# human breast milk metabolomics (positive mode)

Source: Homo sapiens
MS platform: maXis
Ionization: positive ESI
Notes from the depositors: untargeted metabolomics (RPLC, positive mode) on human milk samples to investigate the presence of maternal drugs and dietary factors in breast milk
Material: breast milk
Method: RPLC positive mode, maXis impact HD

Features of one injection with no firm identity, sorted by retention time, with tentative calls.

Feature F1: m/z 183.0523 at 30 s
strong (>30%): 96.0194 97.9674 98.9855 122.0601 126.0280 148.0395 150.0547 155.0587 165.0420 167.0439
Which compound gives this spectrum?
Ion formula probably C6H7N4O3+.

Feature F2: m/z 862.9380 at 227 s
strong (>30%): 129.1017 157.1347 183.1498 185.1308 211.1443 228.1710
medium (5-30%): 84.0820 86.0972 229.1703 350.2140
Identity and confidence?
By mass alone: 86.0972 C5H12N+, 84.0820 C5H10N+. Often a marker: 86.0972 (leucine or isoleucine immonium), 84.0820 (lysine or pipecolate immonium); isomers are possible.

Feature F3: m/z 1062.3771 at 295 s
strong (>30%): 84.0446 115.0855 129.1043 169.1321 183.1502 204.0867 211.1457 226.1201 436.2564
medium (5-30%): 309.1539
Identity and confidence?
By mass alone: 115.0855 C5H11N2O+.
